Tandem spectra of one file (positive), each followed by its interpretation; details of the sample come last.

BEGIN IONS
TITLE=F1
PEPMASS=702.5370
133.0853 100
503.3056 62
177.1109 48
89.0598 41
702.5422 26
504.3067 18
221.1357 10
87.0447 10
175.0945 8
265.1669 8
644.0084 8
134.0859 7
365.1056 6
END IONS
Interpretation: Tentative composition C35H76NO12+. Confidence 0.63. Observed at 484 s.
Possible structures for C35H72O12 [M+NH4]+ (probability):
CCCCCCCCCCCCCOCCOCCOCCOCCOCCOCCOCCOCCOCCOCCOCCO 26%
CCCCCCCCCCCC(C)OCCOCCOCCOCCOCCOCCOCCOCCOCCOCCOCCO (in silico) 4%
something else 70%
Assigned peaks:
m/z 89.0598 C4H9O2+
m/z 133.0853 C6H13O3+
m/z 177.1109 C8H17O4+
m/z 503.3056 C22H47O12+

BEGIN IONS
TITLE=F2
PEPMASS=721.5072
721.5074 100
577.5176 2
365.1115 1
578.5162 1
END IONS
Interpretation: Tentative composition C36H74NaO12+. This ion alone may not settle the call. Observed at 505 s.

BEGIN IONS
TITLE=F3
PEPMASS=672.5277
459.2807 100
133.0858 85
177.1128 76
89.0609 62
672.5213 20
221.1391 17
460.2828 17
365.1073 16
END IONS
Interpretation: C34H74NO11+; most likely C34H70O11 as [M+NH4]+. No structure assigned. Confidence 0.89. Observed at 507 s.
Possible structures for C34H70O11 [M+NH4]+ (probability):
CCCCCCCCCCCCCCOCCOCCOCCOCCOCCOCCOCCOCCOCCOCCO 28%
CCCCCCCCCCCCC(C)OCCOCCOCCOCCOCCOCCOCCOCCOCCOCCO (in silico) 5%
something else 67%
Assigned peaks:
m/z 133.0858 C6H13O3+
m/z 221.1391 C13H19NO2+•
m/z 459.2807 C20H43O11+
m/z 672.5213 precursor

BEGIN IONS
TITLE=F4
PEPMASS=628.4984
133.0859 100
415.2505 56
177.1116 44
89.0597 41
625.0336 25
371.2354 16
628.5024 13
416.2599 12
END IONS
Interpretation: C32H70NO10+; most likely C32H66O10 as [M+NH4]+. No structure assigned. Confidence 0.75. Observed at 509 s.
Possible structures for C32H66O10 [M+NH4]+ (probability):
CCCCCCCCCCCCCCOCCOCCOCCOCCOCCOCCOCCOCCOCCO 28%
CCCCCCCCCCCCC(C)OCCOCCOCCOCCOCCOCCOCCOCCOCCO (in silico) 4%
something else 68%
Assigned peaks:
m/z 89.0597 C4H9O2+
m/z 133.0859 C6H13O3+
m/z 177.1116 C8H17O4+
m/z 415.2505 C18H39O10+
m/z 628.5024 precursor

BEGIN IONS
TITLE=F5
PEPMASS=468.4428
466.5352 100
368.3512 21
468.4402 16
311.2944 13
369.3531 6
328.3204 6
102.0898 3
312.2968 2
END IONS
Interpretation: Tentative composition C29H58NO3+. A better scan would help confirm this. Some main peaks are unassigned, so the spectrum may be mixed. Observed at 514 s.

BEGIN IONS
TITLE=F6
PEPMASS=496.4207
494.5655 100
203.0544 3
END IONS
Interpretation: Tentative composition C26H58NO7+. A better scan would help confirm this. Some main peaks are unassigned, so the spectrum may be mixed. Observed at 514 s.

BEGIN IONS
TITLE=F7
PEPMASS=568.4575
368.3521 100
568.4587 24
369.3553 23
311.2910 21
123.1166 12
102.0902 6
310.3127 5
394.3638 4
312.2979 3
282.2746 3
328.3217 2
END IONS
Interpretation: C33H62NO6+; most likely C33H61NO6 as [M+H]+. No structure assigned. A better scan would help confirm this. Confidence 0.82. Observed at 516 s.
Possible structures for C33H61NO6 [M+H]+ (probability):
CCCCCCCCCCCCCCCCCC(=O)OCCN1C(C)(C)CC(OC(=O)CCC(=O)O)CC1(C)C (in silico) 18%
something else 82%
Assigned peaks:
m/z 102.0902 C5H12NO+
m/z 123.1166 C9H15+
m/z 368.3521 C23H46NO2+
m/z 568.4587 precursor

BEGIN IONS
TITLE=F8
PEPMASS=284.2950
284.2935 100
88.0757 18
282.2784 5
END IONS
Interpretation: The ion is C18H38NO+. Confidence 1.00. Observed at 526 s.
Assigned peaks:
m/z 88.0757 C4H10NO+
m/z 284.2935 precursor

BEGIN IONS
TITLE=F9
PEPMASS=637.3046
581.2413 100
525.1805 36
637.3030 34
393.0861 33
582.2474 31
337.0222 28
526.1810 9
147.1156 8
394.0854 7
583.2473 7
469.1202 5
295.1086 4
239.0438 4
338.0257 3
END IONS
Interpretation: Tentative composition C33H51O8P2+. Confidence 0.58. Observed at 528 s.
Possible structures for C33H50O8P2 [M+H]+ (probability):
CC(C)(C)c1ccc(OP2(=O)OCC3(CO2)COP(=O)(Oc2ccc(C(C)(C)C)cc2C(C)(C)C)OC3)c(C(C)(C)C)c1 47%
something else 53%
Assigned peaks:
m/z 147.1156 C11H15+
m/z 337.0222 C11H15O8P2+
m/z 393.0861 C15H23O8P2+
m/z 525.1805 C25H35O8P2+
m/z 581.2413 C29H43O8P2+ (loss of C4H8)
m/z 637.3030 precursor

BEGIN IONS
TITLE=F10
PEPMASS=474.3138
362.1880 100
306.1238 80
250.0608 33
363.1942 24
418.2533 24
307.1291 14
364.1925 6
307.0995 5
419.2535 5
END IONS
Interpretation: Tentative composition C28H45NO3P+. Class: Benzene and substituted derivatives. Confidence 0.72. Observed at 548 s.
Possible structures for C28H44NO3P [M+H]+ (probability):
CC(C)(C)c1ccc(OP(N)(=O)Oc2ccc(C(C)(C)C)cc2C(C)(C)C)c(C(C)(C)C)c1 (in silico) 18%
something else 82%
Assigned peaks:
m/z 250.0608 C12H13NO3P+
m/z 306.1238 C16H21NO3P+
m/z 362.1880 C20H29NO3P+

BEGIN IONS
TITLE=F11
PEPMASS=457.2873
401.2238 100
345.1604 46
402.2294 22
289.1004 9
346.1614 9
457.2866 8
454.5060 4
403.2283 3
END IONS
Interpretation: Tentative composition C28H42O3P+. Confidence 0.71. Observed at 560 s.
Possible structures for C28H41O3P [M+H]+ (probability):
CC(C)(C)c1cc(C(C)(C)C)c2op(O)oc3c(C(C)(C)C)cc(C(C)(C)C)cc3c2c1 27%
something else 73%
Assigned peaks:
m/z 345.1604 C20H26O3P+
m/z 401.2238 C24H34O3P+ (loss of C4H8)
m/z 457.2866 precursor

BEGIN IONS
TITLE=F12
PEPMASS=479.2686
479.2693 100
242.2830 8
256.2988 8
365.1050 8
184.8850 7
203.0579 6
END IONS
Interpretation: Tentative composition C28H41NaO3P+. This ion alone may not settle the call. Observed at 561 s.

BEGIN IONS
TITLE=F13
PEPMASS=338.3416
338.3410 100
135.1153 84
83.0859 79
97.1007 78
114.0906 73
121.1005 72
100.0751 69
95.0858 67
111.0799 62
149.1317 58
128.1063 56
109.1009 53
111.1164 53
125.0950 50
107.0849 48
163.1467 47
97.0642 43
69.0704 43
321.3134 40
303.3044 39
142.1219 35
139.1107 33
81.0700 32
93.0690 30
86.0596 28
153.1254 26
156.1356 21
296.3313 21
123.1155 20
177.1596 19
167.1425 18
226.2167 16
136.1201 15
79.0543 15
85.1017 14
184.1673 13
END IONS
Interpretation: C22H44NO+; most likely C22H43NO as [M+H]+. No structure assigned. Class: Fatty Acyls. Confidence 0.96. Observed at 585 s.
Assigned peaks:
m/z 69.0704 C5H9+
m/z 79.0543 C6H7+
m/z 81.0700 C6H9+
m/z 83.0859 C6H11+
m/z 85.1017 C6H13+
m/z 86.0596 C4H8NO+
m/z 93.0690 C7H9+
m/z 95.0858 C7H11+
m/z 97.0642 C6H9O+
m/z 97.1007 C7H13+
m/z 100.0751 C5H10NO+
m/z 107.0849 C8H11+
m/z 109.1009 C8H13+
m/z 111.0799 C7H11O+
m/z 111.1164 C8H15+
m/z 114.0906 C6H12NO+
m/z 121.1005 C9H13+
m/z 123.1155 C9H15+
m/z 125.0950 C8H13O+
m/z 128.1063 C7H14NO+
m/z 135.1153 C10H15+
m/z 139.1107 C9H15O+
m/z 142.1219 C8H16NO+
m/z 149.1317 C11H17+
m/z 163.1467 C12H19+
m/z 167.1425 C11H19O+
m/z 226.2167 C14H28NO+
m/z 296.3313 C20H42N+ (loss of C2H2O)
m/z 303.3044 C22H39+ (loss of H2O + NH3)
m/z 321.3134 C22H41O+ (loss of NH3)
m/z 338.3410 precursor

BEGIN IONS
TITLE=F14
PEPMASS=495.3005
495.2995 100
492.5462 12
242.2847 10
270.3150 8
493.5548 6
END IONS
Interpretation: The ion is C29H45NaO3P+. This ion alone may not settle the call. Observed at 589 s.

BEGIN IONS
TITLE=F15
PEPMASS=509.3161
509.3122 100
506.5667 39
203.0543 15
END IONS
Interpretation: Tentative composition C30H47NaO3P+. This ion alone may not settle the call. Observed at 602 s.

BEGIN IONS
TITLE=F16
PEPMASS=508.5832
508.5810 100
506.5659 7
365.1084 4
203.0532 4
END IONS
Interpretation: Tentative composition C35H74N+. A better scan would help confirm this. Observed at 647 s.

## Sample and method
Source given for the study: food fermentation metagenome
Acquired on: maXis
Preparation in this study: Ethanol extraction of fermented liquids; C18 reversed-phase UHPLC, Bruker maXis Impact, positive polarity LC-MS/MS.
Setting: beverage
Method: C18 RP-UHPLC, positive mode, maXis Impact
Food ontology: kombucha
Material: beverage_nondairy_fermented_tea_unflavored
Extract: ethanol
Title: GFOP - Food - Plate3 fermentedLQ
MassIVE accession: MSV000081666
